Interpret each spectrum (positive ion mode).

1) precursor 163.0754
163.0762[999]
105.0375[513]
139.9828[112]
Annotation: Ion formula C10H11O2+; adduct and structure open. This scan alone may not settle the call. Retention time: 2.2 min.

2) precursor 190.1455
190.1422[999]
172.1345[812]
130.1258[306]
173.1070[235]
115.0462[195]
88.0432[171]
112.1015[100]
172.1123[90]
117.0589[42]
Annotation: Ion formula C9H20NO3+; adduct and structure open. This scan alone may not settle the call. Retention time: 2.1 min.

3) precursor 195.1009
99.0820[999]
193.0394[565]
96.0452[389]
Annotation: Ion formula probably C11H15O3+. Retention time: 1.9 min.
Assigned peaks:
99.0820 = C6H11O+ loss of C5H4O2
Possible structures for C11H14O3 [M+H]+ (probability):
15% 2-(furan-2-yl)-3a,4,5,6,7,7a-hexahydro-1,3-benzodioxole, c1coc(C2OC3CCCCC3O2)c1
85% not listed

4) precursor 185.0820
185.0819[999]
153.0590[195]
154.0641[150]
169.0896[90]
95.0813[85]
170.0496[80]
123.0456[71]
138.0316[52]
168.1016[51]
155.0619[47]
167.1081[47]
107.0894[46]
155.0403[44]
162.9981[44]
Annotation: Ion formula C9H13O4+; adduct and structure open. This scan alone may not settle the call. Retention time: 2.2 min.

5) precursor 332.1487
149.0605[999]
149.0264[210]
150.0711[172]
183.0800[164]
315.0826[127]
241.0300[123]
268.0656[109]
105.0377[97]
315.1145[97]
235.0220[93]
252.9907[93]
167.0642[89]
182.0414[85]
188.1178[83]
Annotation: Ion formula C18H22NO5+; adduct and structure open. This scan alone may not settle the call. Retention time: 2.0 min.
Assigned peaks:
183.0800 = C13H11O+
149.0605 = C9H9O2+
Possible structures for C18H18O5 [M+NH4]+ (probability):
30% Diethylene glycol dibenzoate, O=C(OCCOCCOC(=O)c1ccccc1)c1ccccc1
70% not listed

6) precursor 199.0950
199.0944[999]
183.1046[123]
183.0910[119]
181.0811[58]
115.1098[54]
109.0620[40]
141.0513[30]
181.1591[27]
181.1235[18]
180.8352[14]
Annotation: Ion formula probably C10H15O4+. This scan alone may not settle the call. Retention time: 1.9 min.

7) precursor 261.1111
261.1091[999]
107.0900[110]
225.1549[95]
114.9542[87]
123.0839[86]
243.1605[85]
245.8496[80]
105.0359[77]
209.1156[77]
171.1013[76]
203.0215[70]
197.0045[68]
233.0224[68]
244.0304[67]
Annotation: Ion formula probably C13H18NaO4+. This ion alone may not settle the call. Retention time: 2.0 min.

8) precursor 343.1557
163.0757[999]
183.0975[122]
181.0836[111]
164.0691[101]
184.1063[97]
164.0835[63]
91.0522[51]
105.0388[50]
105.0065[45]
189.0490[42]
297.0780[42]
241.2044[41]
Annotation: [M+H]+ of C20H22O5; best candidate, uncertain: Di(propylene glycol) dibenzoate, CC(COCC(C)OC(=O)c1ccccc1)OC(=O)c1ccccc1. Class: Benzene and substituted derivatives. Retention time: 1.7 min.
Assigned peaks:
163.0757 = C10H11O2+
Possible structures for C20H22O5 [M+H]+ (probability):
54% Di(propylene glycol) dibenzoate, CC(COCC(C)OC(=O)c1ccccc1)OC(=O)c1ccccc1
20% 2-(2-benzoyloxypropoxy)propyl benzoate, CC(COC(=O)c1ccccc1)OCC(C)OC(=O)c1ccccc1
6% 3-(3-benzoyloxypropoxy)propyl benzoate, O=C(OCCCOCCCOC(=O)c1ccccc1)c1ccccc1
6% 2-(1-benzoyloxypropan-2-yloxy)propyl benzoate, CC(COC(=O)c1ccccc1)OC(C)COC(=O)c1ccccc1
14% not listed

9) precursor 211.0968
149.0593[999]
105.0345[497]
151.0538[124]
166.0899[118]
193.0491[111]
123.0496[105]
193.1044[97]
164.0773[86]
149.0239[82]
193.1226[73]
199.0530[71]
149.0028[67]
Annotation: [M+H]+ of C11H14O4; best candidate, uncertain: 2-(2-Hydroxyethoxy)ethyl benzoate, O=C(OCCOCCO)c1ccccc1. Retention time: 2.0 min.
Assigned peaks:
149.0593 = C9H9O2+ loss of C2H6O2
149.0239 = C8H5O3+ loss of C3H10O
105.0345 = C7H5O+
Possible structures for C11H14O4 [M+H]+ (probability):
60% 2-(2-Hydroxyethoxy)ethyl benzoate, O=C(OCCOCCO)c1ccccc1
40% not listed

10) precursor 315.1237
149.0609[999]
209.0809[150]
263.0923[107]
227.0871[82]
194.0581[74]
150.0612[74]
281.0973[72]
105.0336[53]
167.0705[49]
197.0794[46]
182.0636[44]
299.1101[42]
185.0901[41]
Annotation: [M+H]+ of C18H18O5; a weak lead is Diethylene glycol dibenzoate, O=C(OCCOCCOC(=O)c1ccccc1)c1ccccc1 or something close to it. This scan alone may not settle the call. Retention time: 2.2 min.
Assigned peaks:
263.0923 = C14H15O5+ loss of C4H4
209.0809 = C11H13O4+
197.0794 = C10H13O4+
167.0705 = C9H11O3+
149.0609 = C9H9O2+
105.0336 = C7H5O+
Possible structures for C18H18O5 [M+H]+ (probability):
35% Diethylene glycol dibenzoate, O=C(OCCOCCOC(=O)c1ccccc1)c1ccccc1
65% not listed

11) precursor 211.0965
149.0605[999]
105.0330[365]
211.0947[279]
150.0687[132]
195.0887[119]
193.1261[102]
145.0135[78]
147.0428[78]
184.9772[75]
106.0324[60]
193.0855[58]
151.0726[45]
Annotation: Likely 2-(2-Hydroxyethoxy)ethyl benzoate, O=C(OCCOCCO)c1ccccc1 (C11H14O4, [M+H]+). Class: Benzene and substituted derivatives. Retention time: 1.8 min.
Assigned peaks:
211.0947 = precursor
193.0855 = C11H13O3+ loss of H2O
149.0605 = C9H9O2+ (piece *CCOC(=O)c1ccccc1)
147.0428 = C9H7O2+ loss of C2H8O2
105.0330 = C7H5O+ benzoyl
Possible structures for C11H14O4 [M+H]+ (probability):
80% 2-(2-Hydroxyethoxy)ethyl benzoate, O=C(OCCOCCO)c1ccccc1
20% not listed

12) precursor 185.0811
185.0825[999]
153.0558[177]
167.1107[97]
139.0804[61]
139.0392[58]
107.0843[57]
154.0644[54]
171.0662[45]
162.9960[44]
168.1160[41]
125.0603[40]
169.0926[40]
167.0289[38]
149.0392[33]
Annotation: Ion formula C9H13O4+; adduct and structure open. Possibly formed in the source. Retention time: 2.2 min.

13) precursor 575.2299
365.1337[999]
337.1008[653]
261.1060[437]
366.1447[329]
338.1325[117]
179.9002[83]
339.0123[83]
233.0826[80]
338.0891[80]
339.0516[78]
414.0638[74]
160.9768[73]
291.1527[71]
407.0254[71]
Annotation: Ion formula probably C31H36NaO9+. This scan alone may not settle the call. Retention time: 1.7 min.
Assigned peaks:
365.1337 = C20H22NaO5+
339.0516 = C18H11O7+
233.0826 = C13H13O4+

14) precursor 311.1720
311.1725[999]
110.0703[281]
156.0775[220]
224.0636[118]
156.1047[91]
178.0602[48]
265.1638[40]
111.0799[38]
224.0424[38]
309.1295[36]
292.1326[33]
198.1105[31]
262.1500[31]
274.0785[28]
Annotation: C14H23N4O4+; most likely C14H22N4O4 as [M+H]+. No structure assigned. This scan alone may not settle the call. Retention time: 2.2 min.
Assigned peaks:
311.1725 = precursor
265.1638 = C13H21N4O2+ loss of CH2O2
178.0602 = C8H8N3O2+
156.0775 = C6H10N3O2+
111.0799 = C7H11O+
110.0703 = C5H8N3+

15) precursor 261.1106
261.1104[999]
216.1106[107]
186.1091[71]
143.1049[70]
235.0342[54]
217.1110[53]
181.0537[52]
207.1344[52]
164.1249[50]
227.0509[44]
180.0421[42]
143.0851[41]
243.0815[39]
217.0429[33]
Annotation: Ion formula probably C13H18NaO4+. This ion alone may not settle the call. Retention time: 2.1 min.

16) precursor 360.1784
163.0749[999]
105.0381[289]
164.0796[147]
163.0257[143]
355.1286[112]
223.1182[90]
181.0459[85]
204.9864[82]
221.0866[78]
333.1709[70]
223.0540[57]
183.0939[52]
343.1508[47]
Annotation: [M+NH4]+ of C20H22O5; a weak lead is Di(propylene glycol) dibenzoate, CC(COCC(C)OC(=O)c1ccccc1)OC(=O)c1ccccc1 or something close to it. Retention time: 1.6 min.
Assigned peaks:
343.1508 = C20H23O5+ loss of NH3
333.1709 = C19H25O5+ loss of HCN
163.0749 = C10H11O2+
Possible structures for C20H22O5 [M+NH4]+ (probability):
13% Di(propylene glycol) dibenzoate, CC(COCC(C)OC(=O)c1ccccc1)OC(=O)c1ccccc1
10% 3-(3-benzoyloxypropoxy)propyl benzoate, O=C(OCCCOCCCOC(=O)c1ccccc1)c1ccccc1
8% 2-(2-benzoyloxypropoxy)propyl benzoate, CC(COC(=O)c1ccccc1)OCC(C)OC(=O)c1ccccc1
7% 2-(1-benzoyloxypropan-2-yloxy)propyl benzoate, CC(COC(=O)c1ccccc1)OC(C)COC(=O)c1ccccc1
62% not listed

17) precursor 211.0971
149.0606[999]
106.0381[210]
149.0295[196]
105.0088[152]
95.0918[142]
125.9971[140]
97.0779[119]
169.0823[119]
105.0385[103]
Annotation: Ion formula C11H15O4+; adduct and structure open. This scan alone may not settle the call. Retention time: 1.8 min.

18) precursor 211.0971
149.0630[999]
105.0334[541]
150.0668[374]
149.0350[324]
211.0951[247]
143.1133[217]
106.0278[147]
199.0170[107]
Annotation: Ion formula C11H15O4+; adduct and structure open. This scan alone may not settle the call. Retention time: 1.5 min.

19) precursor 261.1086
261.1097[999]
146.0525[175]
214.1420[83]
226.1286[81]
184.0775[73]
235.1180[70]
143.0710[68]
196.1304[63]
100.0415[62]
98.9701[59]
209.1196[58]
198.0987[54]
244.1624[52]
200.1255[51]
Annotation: Ion formula probably C13H18NaO4+. This ion alone may not settle the call. Retention time: 2.1 min.

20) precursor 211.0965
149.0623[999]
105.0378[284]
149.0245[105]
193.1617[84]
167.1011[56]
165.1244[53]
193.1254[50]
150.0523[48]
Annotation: Ion formula C11H15O4+; adduct and structure open. This scan alone may not settle the call. Some main peaks are unassigned, so the spectrum may be mixed. Retention time: 1.8 min.

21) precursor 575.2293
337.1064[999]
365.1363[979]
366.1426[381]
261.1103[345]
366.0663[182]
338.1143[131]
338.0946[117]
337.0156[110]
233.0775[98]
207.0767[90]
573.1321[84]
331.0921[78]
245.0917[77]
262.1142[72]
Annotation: Ion formula probably C31H36NaO9+. This scan alone may not settle the call. Retention time: 1.6 min.
Assigned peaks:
331.0921 = C19H16NaO4+
245.0917 = C16H14NaO+
233.0775 = C11H14NaO4+
207.0767 = C13H12NaO+

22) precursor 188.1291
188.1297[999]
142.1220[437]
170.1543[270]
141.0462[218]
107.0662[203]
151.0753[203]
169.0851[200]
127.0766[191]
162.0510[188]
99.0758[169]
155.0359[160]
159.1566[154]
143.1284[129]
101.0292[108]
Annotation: Ion formula C9H18NO3+; adduct and structure open. This scan alone may not settle the call. Some main peaks are unassigned, so the spectrum may be mixed. Retention time: 2.0 min.

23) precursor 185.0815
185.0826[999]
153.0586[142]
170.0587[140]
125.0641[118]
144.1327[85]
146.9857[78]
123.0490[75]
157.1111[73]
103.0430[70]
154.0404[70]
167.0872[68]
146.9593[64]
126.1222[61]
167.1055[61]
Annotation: Ion formula C9H13O4+; adduct and structure open. This scan alone may not settle the call. Retention time: 2.1 min.

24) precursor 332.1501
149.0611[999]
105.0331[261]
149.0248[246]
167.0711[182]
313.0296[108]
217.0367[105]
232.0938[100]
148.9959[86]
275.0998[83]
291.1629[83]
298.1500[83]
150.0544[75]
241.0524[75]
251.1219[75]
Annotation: Likely Diethylene glycol dibenzoate, O=C(OCCOCCOC(=O)c1ccccc1)c1ccccc1 (C18H18O5, [M+NH4]+). This scan alone may not settle the call. Retention time: 2.1 min.
Assigned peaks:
167.0711 = C9H11O3+ (piece *OCCOC(=O)c1ccccc1)
150.0544 = C8H8NO2+
149.0611 = C9H9O2+ (piece *CCOC(=O)c1ccccc1)
149.0248 = C8H5O3+
105.0331 = C7H5O+ benzoyl
Possible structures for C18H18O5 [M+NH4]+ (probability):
73% Diethylene glycol dibenzoate, O=C(OCCOCCOC(=O)c1ccccc1)c1ccccc1
27% not listed

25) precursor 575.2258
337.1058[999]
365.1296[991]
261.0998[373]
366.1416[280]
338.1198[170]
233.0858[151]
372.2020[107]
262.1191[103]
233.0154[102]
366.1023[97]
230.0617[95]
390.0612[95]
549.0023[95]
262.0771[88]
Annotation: C31H36NaO9+; most likely C31H36O9 as [M+Na]+. No structure assigned. This scan alone may not settle the call. Retention time: 1.6 min.
Assigned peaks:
261.0998 = C11H17O7+

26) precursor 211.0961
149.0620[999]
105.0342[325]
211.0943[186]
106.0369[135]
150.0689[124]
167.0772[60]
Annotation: Ion formula C11H15O4+; adduct and structure open. This scan alone may not settle the call. Some main peaks are unassigned, so the spectrum may be mixed. Retention time: 1.7 min.

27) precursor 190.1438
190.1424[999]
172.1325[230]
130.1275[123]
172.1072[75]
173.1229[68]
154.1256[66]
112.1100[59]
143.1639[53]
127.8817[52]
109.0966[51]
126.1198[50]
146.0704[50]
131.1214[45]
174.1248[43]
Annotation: Ion formula probably C9H20NO3+. Retention time: 2.0 min.

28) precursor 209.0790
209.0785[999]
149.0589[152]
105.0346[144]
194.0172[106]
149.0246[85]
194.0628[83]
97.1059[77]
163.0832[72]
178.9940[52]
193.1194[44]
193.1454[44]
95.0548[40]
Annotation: Ion formula probably C11H13O4+. This scan alone may not settle the call. Retention time: 2.2 min.

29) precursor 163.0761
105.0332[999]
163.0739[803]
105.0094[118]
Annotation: C10H11O2+; most likely C10H10O2 as [M+H]+. No structure assigned. This scan alone may not settle the call. Retention time: 2.2 min.
Assigned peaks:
163.0739 = precursor
105.0332 = C7H5O+ loss of C3H6O
Possible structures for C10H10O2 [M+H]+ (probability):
28% Allyl benzoate, C=CCOC(=O)c1ccccc1
8% Benzoylacetone, CC(=O)CC(=O)c1ccccc1
5% 1-(7-methoxycyclohepta-1,3,4,6-tetraen-1-yl)ethanone, COC1=CC=C=CC=C1C(C)=O
59% not listed

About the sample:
Organism or sample type: Homo sapiens
Instrument: maXis
Method: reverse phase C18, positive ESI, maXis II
Treatment: decomposition of donor body outdoors
Clinical group: deceased
Material: skin swab
Extract: 80% methanol
Dataset: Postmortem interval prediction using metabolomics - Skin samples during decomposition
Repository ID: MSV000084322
